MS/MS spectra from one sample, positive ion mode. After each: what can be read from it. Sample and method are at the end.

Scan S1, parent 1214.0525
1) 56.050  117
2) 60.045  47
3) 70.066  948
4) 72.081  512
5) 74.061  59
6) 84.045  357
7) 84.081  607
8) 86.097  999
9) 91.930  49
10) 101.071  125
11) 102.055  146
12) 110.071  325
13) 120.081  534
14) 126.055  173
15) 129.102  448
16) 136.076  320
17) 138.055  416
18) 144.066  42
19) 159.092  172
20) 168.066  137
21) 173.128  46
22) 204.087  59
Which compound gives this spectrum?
Fragments with one fitting formula: 168.066 C8H10NO3+, 159.092 C10H11N2+, 138.055 C7H8NO2+, 129.102 C6H13N2O+, 126.055 C6H8NO2+, 120.081 C8H10N+, 110.071 C5H8N3+, 102.055 C4H8NO2+, 101.071 C4H9N2O+, 86.097 C5H12N+, 84.081 C5H10N+, 84.045 C4H6NO+, 74.061 C3H8NO+, 72.081 C4H10N+, 70.066 C4H8N+, 56.050 C3H6N+. Commonly read as 159.092 (tryptophan immonium), 120.081 (phenylalanine immonium), 110.071 (histidine immonium), though other structures fit. Retention time: 5.1 min.

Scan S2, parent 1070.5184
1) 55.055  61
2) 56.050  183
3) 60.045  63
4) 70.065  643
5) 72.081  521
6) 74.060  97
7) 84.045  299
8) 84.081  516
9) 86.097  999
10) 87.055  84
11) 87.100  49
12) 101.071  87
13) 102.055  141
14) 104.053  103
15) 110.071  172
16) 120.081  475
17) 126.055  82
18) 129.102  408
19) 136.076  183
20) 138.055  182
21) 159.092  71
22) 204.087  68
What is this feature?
Fragments with one fitting formula: 159.092 C10H11N2+, 138.055 C7H8NO2+, 136.076 C8H10NO+, 129.102 C6H13N2O+, 120.081 C8H10N+, 110.071 C5H8N3+, 102.055 C4H8NO2+, 101.071 C4H9N2O+, 87.055 C3H7N2O+, 86.097 C5H12N+, 84.081 C5H10N+, 84.045 C4H6NO+, 74.060 C3H8NO+, 72.081 C4H10N+, 70.065 C4H8N+, 60.045 C2H6NO+, 56.050 C3H6N+, 55.055 C4H7+. Commonly read as 136.076 (tyrosine immonium), 120.081 (phenylalanine immonium), 110.071 (histidine immonium), though other structures fit. Retention time: 5.1 min.

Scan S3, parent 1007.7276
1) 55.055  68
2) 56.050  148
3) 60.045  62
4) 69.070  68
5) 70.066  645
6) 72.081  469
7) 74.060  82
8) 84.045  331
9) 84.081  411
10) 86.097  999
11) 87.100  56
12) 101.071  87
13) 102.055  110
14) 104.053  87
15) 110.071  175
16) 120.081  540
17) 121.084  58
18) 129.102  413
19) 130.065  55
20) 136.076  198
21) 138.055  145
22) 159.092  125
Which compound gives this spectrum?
Fragments with one fitting formula: 159.092 C10H11N2+, 138.055 C7H8NO2+, 136.076 C8H10NO+, 130.065 C9H8N+, 129.102 C6H13N2O+, 120.081 C8H10N+, 110.071 C5H8N3+, 102.055 C4H8NO2+, 101.071 C4H9N2O+, 86.097 C5H12N+, 84.081 C5H10N+, 84.045 C4H6NO+, 74.060 C3H8NO+, 72.081 C4H10N+, 70.066 C4H8N+, 69.070 C5H9+, 60.045 C2H6NO+, 56.050 C3H6N+, 55.055 C4H7+. Commonly read as 136.076 (tyrosine immonium), 120.081 (phenylalanine immonium), 110.071 (histidine immonium), though other structures fit. Retention time: 5.1 min.

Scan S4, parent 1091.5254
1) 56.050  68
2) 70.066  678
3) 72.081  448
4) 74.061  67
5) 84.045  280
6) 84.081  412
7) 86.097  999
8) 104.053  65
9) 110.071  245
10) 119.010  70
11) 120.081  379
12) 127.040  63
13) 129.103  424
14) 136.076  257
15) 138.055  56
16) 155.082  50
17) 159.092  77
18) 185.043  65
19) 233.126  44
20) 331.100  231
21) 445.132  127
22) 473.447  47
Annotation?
Fragments with one fitting formula: 159.092 C10H11N2+, 155.082 C7H11N2O2+, 138.055 C7H8NO2+, 129.103 C6H13N2O+, 127.040 C6H7O3+, 120.081 C8H10N+, 110.071 C5H8N3+, 86.097 C5H12N+, 84.081 C5H10N+, 84.045 C4H6NO+, 74.061 C3H8NO+, 72.081 C4H10N+, 70.066 C4H8N+, 56.050 C3H6N+. Commonly read as 120.081 (phenylalanine immonium), 110.071 (histidine immonium), 86.097 (leucine or isoleucine immonium), though other structures fit. Retention time: 5.3 min.

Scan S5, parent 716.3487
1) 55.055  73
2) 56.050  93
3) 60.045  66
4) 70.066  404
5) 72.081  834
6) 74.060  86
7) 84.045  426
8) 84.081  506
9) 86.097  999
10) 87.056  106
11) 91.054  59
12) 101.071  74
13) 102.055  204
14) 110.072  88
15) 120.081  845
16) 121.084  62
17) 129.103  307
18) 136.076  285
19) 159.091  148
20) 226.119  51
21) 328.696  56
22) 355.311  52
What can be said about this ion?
Fragments with one fitting formula: 159.091 C10H11N2+, 136.076 C8H10NO+, 129.103 C6H13N2O+, 120.081 C8H10N+, 102.055 C4H8NO2+, 101.071 C4H9N2O+, 91.054 C7H7+, 87.056 C3H7N2O+, 86.097 C5H12N+, 84.081 C5H10N+, 84.045 C4H6NO+, 74.060 C3H8NO+, 72.081 C4H10N+, 70.066 C4H8N+, 60.045 C2H6NO+, 56.050 C3H6N+, 55.055 C4H7+. Commonly read as 136.076 (tyrosine immonium), 120.081 (phenylalanine immonium), 86.097 (leucine or isoleucine immonium), though other structures fit. Retention time: 5.4 min.

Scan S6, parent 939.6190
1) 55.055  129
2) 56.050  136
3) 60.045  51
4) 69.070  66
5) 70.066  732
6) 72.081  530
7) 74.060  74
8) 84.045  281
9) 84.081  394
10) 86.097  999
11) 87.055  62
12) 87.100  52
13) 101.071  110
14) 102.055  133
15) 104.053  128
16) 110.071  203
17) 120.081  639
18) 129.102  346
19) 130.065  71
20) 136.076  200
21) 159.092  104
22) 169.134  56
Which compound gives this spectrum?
Fragments with one fitting formula: 169.134 C9H17N2O+, 159.092 C10H11N2+, 136.076 C8H10NO+, 130.065 C9H8N+, 129.102 C6H13N2O+, 120.081 C8H10N+, 110.071 C5H8N3+, 102.055 C4H8NO2+, 101.071 C4H9N2O+, 87.055 C3H7N2O+, 86.097 C5H12N+, 84.081 C5H10N+, 84.045 C4H6NO+, 74.060 C3H8NO+, 72.081 C4H10N+, 70.066 C4H8N+, 69.070 C5H9+, 60.045 C2H6NO+, 56.050 C3H6N+, 55.055 C4H7+. Commonly read as 136.076 (tyrosine immonium), 120.081 (phenylalanine immonium), 110.071 (histidine immonium), though other structures fit. Retention time: 5.6 min.

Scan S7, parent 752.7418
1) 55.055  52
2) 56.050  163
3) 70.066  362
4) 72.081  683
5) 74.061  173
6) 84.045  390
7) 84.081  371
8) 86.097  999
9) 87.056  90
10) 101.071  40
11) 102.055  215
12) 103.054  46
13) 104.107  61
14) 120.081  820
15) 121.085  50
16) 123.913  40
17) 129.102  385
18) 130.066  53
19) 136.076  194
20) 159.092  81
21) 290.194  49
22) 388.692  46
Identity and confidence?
Fragments with one fitting formula: 159.092 C10H11N2+, 136.076 C8H10NO+, 130.066 C9H8N+, 120.081 C8H10N+, 104.107 C5H14NO+, 102.055 C4H8NO2+, 87.056 C3H7N2O+, 86.097 C5H12N+, 84.081 C5H10N+, 84.045 C4H6NO+, 74.061 C3H8NO+, 72.081 C4H10N+, 70.066 C4H8N+, 56.050 C3H6N+, 55.055 C4H7+. Commonly read as 136.076 (tyrosine immonium), 120.081 (phenylalanine immonium), 86.097 (leucine or isoleucine immonium), though other structures fit. Candidate ion formulas, none certain: C48H99NO2P+ (score 0.10, explains 79%). Retention time: 5.9 min.

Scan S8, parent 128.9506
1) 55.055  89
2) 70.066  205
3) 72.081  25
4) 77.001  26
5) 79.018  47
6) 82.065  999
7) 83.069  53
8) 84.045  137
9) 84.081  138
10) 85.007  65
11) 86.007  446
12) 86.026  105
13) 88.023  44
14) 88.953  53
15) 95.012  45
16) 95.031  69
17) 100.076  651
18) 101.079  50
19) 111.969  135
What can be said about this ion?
No confident match or formula. Retention time: 6.0 min.

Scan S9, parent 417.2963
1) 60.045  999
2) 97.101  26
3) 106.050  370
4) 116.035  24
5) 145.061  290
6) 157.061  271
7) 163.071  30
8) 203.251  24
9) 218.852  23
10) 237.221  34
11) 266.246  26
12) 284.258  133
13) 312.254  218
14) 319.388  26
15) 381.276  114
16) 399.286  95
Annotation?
C21H41N2O6+; most likely C21H40N2O6 as [M+H]+. No structure assigned. Likely class: Carboxylic acids and derivatives. This scan alone may not settle the call. Retention time: 6.1 min.
Ranked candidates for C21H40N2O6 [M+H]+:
0.12 CCCCCCCCCCCCCC(O)CC(=O)NCC(=O)NC(CO)C(=O)O (in silico)
0.05 CC(C)CCCCCCCCCCC(O)CC(=O)NCC(=O)NC(CO)C(=O)O (in silico)
0.83 other
Assigned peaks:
m/z 60.045 C2H6NO+
m/z 106.050 C3H8NO3+
m/z 145.061 C5H9N2O3+
m/z 157.061 C6H9N2O3+
m/z 284.258 C17H34NO2+
m/z 312.254 C18H34NO3+
m/z 381.276 C21H37N2O4+ (loss of 2 H2O)
m/z 399.286 C21H39N2O5+ (loss of H2O)

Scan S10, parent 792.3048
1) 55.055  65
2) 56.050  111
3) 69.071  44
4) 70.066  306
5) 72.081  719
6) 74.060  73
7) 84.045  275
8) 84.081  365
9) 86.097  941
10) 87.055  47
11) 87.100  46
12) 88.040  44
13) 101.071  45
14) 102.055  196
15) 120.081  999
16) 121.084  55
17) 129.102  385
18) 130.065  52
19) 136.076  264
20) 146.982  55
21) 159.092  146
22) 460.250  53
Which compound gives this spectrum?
Fragments with one fitting formula: 159.092 C10H11N2+, 136.076 C8H10NO+, 130.065 C9H8N+, 129.102 C6H13N2O+, 120.081 C8H10N+, 102.055 C4H8NO2+, 86.097 C5H12N+, 84.081 C5H10N+, 84.045 C4H6NO+, 74.060 C3H8NO+, 72.081 C4H10N+, 70.066 C4H8N+, 56.050 C3H6N+, 55.055 C4H7+. Commonly read as 136.076 (tyrosine immonium), 120.081 (phenylalanine immonium), 84.081 (lysine or pipecolate immonium), though other structures fit. Retention time: 6.1 min.

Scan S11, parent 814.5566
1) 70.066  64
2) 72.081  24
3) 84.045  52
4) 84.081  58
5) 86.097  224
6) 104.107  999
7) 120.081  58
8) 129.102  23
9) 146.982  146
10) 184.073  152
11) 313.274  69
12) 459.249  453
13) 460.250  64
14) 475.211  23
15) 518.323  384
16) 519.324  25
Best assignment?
Fragments with one fitting formula: 120.081 C8H10N+, 104.107 C5H14NO+, 86.097 C5H12N+, 84.081 C5H10N+, 84.045 C4H6NO+, 70.066 C4H8N+. Commonly read as 104.107 (choline), though other structures fit. Retention time: 6.3 min.

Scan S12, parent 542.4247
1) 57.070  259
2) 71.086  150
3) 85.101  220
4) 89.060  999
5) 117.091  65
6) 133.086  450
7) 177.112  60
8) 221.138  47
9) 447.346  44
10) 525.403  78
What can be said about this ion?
[M+NH4]+ of C27H56O9; a weak lead is CCCCCCCCCCCOCCOCCOCCOCCOCCOCCOCCOCCO or something close to it. Retention time: 6.7 min.
Ranked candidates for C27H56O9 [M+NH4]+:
0.60 CCCCCCCCCCCOCCOCCOCCOCCOCCOCCOCCOCCO
0.40 other
Assigned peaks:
m/z 57.070 C4H9+
m/z 71.086 C5H11+
m/z 85.101 C6H13+
m/z 89.060 C4H9O2+
m/z 117.091 C6H13O2+
m/z 133.086 C6H13O3+
m/z 177.112 C8H17O4+
m/z 221.138 C10H21O5+
m/z 525.403 C27H57O9+ (loss of NH3)

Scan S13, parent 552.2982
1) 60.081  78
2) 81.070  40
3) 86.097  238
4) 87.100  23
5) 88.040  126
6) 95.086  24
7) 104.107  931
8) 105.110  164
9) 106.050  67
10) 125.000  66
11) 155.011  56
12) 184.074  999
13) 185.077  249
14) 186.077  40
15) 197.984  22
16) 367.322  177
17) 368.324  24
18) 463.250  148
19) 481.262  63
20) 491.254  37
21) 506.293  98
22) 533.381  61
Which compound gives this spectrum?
Fragments with one fitting formula: 106.050 C3H8NO3+, 104.107 C5H14NO+, 88.040 C3H6NO2+, 86.097 C5H12N+, 60.081 C3H10N+. Commonly read as 104.107 (choline), though other structures fit. Retention time: 7.0 min.

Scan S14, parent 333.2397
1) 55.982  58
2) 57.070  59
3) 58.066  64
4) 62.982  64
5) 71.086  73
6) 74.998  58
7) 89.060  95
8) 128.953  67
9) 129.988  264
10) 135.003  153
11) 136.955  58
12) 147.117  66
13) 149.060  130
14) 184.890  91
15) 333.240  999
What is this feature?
Fragments with one fitting formula: 89.060 C4H9O2+, 71.086 C5H11+, 58.066 C3H8N+, 57.070 C4H9+. Commonly read as 89.060 (polyethylene glycol unit), though other structures fit. Retention time: 7.3 min.

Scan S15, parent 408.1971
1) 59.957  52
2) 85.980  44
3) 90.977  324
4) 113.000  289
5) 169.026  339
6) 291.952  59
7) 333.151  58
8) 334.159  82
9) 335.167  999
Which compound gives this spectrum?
Candidate ion formulas, none certain: C18H35NO5PS+ (score 0.57, explains 88%). The first would be C18H34NO5PS as [M+H]+. Assuming C18H35NO5PS+: assigned ions: 334.159 C15H29NO3PS+, 169.026 C4H10O5P+, 113.000 CH6O4P+. Retention time: 7.4 min.

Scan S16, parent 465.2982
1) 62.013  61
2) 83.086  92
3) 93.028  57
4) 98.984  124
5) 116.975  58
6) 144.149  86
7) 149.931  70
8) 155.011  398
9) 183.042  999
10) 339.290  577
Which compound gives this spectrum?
C23H46O7P+; most likely C23H45O7P as [M+H]+. No structure assigned. Retention time: 7.5 min.
Ranked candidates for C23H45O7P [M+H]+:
0.51 CCCCCCCCC=CCCCCCCCC(=O)OCC(O)COP(=O)(O)OCC
0.10 CCCCCCCCC=CCCCCCCCC(=O)OCC(O)COP(=O)(OC)OC
0.39 other
Assigned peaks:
m/z 83.086 C6H11+
m/z 98.984 H4O4P+
m/z 116.975 C3H2O3P+
m/z 155.011 C3H8O5P+
m/z 183.042 C5H12O5P+
m/z 339.290 C21H39O3+

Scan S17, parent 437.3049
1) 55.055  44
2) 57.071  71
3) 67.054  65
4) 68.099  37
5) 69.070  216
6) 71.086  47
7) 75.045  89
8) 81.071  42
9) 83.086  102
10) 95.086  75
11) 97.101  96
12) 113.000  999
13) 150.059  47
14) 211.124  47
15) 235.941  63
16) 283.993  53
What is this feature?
C22H46O6P+; most likely C22H45O6P as [M+H]+. No structure assigned. Retention time: 7.8 min.
Ranked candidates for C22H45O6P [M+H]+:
0.18 CCCCCCCCC=CCCCCCCCCOCC(O)COP(=O)(O)OC (in silico)
0.82 other
Assigned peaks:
m/z 55.055 C4H7+
m/z 57.071 C4H9+
m/z 67.054 C5H7+
m/z 69.070 C5H9+
m/z 71.086 C5H11+
m/z 75.045 C3H7O2+
m/z 81.071 C6H9+
m/z 83.086 C6H11+
m/z 95.086 C7H11+
m/z 97.101 C7H13+
m/z 113.000 CH6O4P+

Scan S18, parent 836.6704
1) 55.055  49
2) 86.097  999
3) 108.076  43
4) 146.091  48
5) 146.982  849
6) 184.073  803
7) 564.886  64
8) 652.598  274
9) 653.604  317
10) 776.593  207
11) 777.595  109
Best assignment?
Likely the lipid SM 42:2;O2 (C47H93N2O6P, [M+Na]+). The selected precursor is its M+1 isotope peak. Retention time: 7.9 min.

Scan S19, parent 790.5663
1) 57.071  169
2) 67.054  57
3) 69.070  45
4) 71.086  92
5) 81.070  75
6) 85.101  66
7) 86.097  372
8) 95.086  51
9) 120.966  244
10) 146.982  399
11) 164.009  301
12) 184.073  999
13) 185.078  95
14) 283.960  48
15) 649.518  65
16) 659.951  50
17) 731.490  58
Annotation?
Fragments with one fitting formula: 95.086 C7H11+, 86.097 C5H12N+, 85.101 C6H13+, 81.070 C6H9+, 71.086 C5H11+, 67.054 C5H7+, 57.071 C4H9+. Retention time: 8.4 min.

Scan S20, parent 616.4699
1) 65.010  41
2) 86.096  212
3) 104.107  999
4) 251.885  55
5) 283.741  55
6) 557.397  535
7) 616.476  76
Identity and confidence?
Tentatively the lipid LPC O-24:0 (C32H68NO6P, [M+Na]+). Retention time: 8.4 min.
Assigned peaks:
m/z 86.096 C5H12N+
m/z 104.107 C5H14NO+
m/z 557.397 C29H59NaO6P+ (loss of C3H9N)
m/z 616.476 C32H68NNaO6P+ (precursor)

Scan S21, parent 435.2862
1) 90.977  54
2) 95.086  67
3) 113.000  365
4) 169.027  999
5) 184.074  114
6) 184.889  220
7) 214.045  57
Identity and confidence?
Fragments with one fitting formula: 95.086 C7H11+. Candidate ion formulas, none certain: C22H44O6P+ (score 0.36, explains 70%). Retention time: 8.5 min.
